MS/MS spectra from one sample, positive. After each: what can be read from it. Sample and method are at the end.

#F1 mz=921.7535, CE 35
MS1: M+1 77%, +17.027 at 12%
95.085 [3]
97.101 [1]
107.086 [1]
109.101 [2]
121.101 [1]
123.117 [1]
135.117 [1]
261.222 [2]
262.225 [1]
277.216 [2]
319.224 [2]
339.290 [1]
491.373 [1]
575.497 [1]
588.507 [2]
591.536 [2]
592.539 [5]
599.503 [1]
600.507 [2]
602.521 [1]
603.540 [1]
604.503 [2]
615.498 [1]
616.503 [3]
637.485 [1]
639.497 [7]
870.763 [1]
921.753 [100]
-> Ion formula probably C57H102NaO7+. Retention time: 10.6 min.
Peaks: 95.085 = C7H11+ | 97.101 = C7H13+ | 107.086 = C8H11+ | 109.101 = C8H13+ | 121.101 = C9H13+ | 123.117 = C9H15+ | 135.117 = C10H15+ | 261.222 = C18H29O+ | 277.216 = C18H29O2+ | 319.224 = C18H32NaO3+ | 339.290 = C21H39O3+ | 491.373 = C30H51O5+ | 591.536 = C38H71O4+ | 921.753 = precursor

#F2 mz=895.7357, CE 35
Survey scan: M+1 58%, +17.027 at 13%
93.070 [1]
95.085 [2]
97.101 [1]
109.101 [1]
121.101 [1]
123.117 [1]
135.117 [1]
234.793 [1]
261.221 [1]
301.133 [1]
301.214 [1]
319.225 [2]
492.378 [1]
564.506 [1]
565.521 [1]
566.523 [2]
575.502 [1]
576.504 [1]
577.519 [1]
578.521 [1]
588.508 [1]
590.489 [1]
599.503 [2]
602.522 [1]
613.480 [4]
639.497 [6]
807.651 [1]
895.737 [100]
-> Ion formula probably C55H100NaO7+. Retention time: 10.6 min.
Peaks: 93.070 = C7H9+ | 95.085 = C7H11+ | 97.101 = C7H13+ | 109.101 = C8H13+ | 121.101 = C9H13+ | 123.117 = C9H15+ | 135.117 = C10H15+ | 261.221 = C18H29O+ | 301.214 = C18H30NaO2+ | 319.225 = C18H32NaO3+ | 565.521 = C36H69O4+ | 613.480 = C37H66NaO5+ | 639.497 = C39H68NaO5+ | 807.651 = C50H88NaO6+ | 895.737 = precursor

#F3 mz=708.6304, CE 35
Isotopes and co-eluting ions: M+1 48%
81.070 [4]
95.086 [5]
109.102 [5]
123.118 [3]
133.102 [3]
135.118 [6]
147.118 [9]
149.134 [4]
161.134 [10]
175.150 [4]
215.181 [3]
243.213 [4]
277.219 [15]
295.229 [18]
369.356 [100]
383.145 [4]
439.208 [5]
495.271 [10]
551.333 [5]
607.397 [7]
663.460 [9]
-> Likely formula C47H78O3 ([M+NH4]+, ion C47H82NO3+). Much of the strong signal is not assigned to this ion. Retention time: 10.6 min.

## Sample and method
Source: Homo sapiens
Mass spectrometer: Obitrap ID-X Tribrid
Study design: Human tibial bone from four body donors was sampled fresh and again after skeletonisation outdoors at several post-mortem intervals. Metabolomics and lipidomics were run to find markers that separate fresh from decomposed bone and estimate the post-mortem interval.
Decomposition stage: Fresh
Time: 2-10 days (fresh, pre-placement)
Material: tibial bone
Method: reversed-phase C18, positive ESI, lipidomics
Clinical group: deceased body donor
Study: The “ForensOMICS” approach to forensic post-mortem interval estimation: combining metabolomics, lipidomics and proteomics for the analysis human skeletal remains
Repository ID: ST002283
